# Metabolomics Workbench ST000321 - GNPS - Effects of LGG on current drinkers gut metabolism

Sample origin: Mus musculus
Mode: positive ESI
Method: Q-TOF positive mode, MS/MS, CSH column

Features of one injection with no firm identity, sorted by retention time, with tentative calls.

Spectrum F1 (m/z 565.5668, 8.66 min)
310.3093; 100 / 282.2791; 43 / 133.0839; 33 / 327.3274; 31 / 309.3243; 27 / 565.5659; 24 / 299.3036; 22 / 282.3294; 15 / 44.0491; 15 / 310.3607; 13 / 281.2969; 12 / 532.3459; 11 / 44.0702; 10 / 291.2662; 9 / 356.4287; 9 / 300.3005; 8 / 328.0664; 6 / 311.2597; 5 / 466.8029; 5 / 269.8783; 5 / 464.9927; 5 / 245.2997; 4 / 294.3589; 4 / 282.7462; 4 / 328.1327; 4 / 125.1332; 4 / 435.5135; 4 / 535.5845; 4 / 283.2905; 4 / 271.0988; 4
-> C36H73N2O2+; most likely C36H72N2O2 as [M+H]+. No structure assigned.

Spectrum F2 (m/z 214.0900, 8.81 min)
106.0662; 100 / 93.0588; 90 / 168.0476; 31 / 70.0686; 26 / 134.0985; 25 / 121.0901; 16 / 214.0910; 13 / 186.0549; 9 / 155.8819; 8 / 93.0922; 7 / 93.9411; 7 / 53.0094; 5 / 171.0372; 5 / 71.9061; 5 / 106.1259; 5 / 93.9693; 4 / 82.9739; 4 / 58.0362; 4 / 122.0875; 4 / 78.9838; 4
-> The ion is C10H16NO2S+. A better scan would help confirm this.

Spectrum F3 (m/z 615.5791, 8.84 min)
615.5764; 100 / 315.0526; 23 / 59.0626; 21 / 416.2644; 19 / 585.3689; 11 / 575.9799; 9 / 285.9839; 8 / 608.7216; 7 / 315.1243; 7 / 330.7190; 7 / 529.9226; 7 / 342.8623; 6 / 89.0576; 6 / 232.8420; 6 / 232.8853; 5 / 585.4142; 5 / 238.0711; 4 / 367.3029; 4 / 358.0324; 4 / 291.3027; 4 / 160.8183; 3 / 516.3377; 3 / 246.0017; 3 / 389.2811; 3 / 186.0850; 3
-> The ion is C38H76N2NaO2+. This ion alone may not settle the call.

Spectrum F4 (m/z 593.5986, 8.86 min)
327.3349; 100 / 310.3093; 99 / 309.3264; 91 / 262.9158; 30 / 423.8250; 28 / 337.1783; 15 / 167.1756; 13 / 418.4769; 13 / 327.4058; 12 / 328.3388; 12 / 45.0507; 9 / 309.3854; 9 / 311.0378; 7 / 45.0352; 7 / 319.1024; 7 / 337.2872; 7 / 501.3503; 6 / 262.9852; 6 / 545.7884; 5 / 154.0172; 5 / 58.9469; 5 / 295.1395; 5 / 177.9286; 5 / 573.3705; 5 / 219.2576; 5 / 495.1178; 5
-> Best ion formula, uncertain: C38H77N2O2+. A better scan would help confirm this.

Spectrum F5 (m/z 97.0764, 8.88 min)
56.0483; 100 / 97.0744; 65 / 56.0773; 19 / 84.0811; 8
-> Best ion formula, uncertain: C5H9N2+.

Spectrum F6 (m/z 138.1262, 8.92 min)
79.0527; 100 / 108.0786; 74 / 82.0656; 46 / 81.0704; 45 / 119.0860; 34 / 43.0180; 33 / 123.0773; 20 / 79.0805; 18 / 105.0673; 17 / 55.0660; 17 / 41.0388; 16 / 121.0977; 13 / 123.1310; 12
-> Precursor loses C3H9N to 79.0527. Small ions: 41.0388 C3H5+.

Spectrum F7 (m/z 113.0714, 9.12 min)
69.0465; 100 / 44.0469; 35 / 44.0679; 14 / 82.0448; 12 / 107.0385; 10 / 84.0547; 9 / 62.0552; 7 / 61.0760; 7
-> The ion is C5H9N2O+. A better scan would help confirm this. Much of the strong signal is not assigned to this ion.

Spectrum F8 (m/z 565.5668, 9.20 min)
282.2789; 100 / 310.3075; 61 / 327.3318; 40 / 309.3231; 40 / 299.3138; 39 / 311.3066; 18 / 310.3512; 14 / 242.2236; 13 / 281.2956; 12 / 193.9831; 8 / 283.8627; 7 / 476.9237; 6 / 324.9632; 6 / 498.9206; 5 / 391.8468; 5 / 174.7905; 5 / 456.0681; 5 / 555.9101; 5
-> Best ion formula, uncertain: C36H73N2O2+. A better scan would help confirm this.

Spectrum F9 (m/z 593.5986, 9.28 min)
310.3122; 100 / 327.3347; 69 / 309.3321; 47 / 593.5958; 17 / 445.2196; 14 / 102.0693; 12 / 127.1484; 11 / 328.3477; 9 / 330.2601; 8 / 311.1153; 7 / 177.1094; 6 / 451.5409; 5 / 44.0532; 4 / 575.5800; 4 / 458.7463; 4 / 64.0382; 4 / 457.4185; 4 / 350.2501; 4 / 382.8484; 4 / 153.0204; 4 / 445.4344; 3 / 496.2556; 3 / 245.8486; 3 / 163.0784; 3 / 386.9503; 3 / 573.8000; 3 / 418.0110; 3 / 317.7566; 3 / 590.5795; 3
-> The ion is C38H77N2O2+. A better scan would help confirm this.

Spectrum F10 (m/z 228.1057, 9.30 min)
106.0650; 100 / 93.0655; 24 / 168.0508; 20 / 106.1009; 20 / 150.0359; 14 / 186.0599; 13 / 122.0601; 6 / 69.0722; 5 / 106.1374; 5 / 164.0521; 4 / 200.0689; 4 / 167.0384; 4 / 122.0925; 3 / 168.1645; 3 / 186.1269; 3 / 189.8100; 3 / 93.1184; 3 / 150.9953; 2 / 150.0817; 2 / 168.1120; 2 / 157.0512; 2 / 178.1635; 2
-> Best ion formula, uncertain: C11H18NO2S+. Estimated probability 0.55.
Structure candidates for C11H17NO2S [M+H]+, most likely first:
  4-(tert-butylsulfonylmethyl)aniline, CC(C)(C)S(=O)(=O)Cc1ccc(N)cc1, p=0.11
  Cc1ncc(CSC(C)CO)c(C)c1O, p=0.06
  ethyl 2-amino-5-methyl-4-propan-2-ylthiophene-3-carboxylate, CCOC(=O)c1c(N)sc(C)c1C(C)C, p=0.05
  not listed, p=0.78
Assigned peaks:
  164.0521 = C9H10NS+ (C2H8O2 lost)
  150.0359 = C8H8NS+ (C3H10O2 lost)
  122.0601 = C7H8NO+ (C4H10OS lost)
  106.0650 = C7H8N+ (C4H10O2S lost)

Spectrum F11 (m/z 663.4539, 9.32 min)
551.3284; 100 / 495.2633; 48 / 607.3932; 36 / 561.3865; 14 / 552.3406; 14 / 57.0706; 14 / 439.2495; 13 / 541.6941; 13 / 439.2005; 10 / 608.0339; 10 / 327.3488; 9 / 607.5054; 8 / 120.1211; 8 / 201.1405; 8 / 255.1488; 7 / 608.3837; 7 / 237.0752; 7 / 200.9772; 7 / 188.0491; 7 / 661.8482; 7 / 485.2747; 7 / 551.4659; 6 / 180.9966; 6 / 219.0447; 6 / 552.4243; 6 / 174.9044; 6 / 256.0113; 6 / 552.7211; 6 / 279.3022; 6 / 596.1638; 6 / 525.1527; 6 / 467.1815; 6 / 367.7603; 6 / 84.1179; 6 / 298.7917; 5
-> Tentatively Tris(2,4-di-tert-butylphenyl)phosphate, CC(C)(C)c1ccc(OP(=O)(Oc2ccc(C(C)(C)C)cc2C(C)(C)C)Oc2ccc(C(C)(C)C)cc2C(C)(C)C)c(C(C)(C)C)c1 or a related isomer (C42H63O4P, [M+H]+). Class: Organic phosphoric acids and derivatives. Estimated probability 0.57.
Structure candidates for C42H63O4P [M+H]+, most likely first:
  Tris(2,4-di-tert-butylphenyl)phosphate, CC(C)(C)c1ccc(OP(=O)(Oc2ccc(C(C)(C)C)cc2C(C)(C)C)Oc2ccc(C(C)(C)C)cc2C(C)(C)C)c(C(C)(C)C)c1, p=0.23
  tris(2,6-ditert-butylphenyl) phosphate, CC(C)(C)c1cccc(C(C)(C)C)c1OP(=O)(Oc1c(C(C)(C)C)cccc1C(C)(C)C)Oc1c(C(C)(C)C)cccc1C(C)(C)C, p=0.04
  not listed, p=0.73
Assigned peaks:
  551.3284 = C34H48O4P+ (C8H16 lost)
  495.2633 = C30H40O4P+ (C12H24 lost)
  57.0706 = C4H9+

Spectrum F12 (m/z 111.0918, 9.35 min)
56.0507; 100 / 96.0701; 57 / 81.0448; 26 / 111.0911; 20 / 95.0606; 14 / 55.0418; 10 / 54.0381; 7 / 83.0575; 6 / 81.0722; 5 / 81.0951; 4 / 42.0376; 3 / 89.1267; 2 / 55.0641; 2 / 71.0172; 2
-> The ion is C6H11N2+.

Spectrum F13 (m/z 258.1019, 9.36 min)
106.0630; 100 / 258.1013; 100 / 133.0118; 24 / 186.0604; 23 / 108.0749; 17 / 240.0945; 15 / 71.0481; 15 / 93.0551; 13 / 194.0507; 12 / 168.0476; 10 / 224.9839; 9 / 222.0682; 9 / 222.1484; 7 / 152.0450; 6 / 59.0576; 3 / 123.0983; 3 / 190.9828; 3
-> Small ions: 152.0450 C6H6N3O2+, 93.0551 C3H9O3+.

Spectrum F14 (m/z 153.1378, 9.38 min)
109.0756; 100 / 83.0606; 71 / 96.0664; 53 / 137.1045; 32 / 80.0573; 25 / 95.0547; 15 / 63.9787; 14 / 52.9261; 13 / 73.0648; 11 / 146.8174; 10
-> Small ions: 109.0756 C6H9N2+, 83.0606 C4H7N2+.

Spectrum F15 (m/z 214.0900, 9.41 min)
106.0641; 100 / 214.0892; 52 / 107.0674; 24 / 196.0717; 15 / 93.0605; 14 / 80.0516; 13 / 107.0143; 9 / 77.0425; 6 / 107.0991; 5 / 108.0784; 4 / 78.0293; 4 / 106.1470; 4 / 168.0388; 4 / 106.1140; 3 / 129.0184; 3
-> C10H16NO2S+; most likely C10H15NO2S as [M+H]+. No structure assigned. Estimated probability 0.74.
Assigned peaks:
  214.0892 = C10H16NO2S+ precursor
  106.0641 = C7H8N+ (C3H8O2S lost)
  77.0425 = C3H9S+ (C7H7NO2 lost)
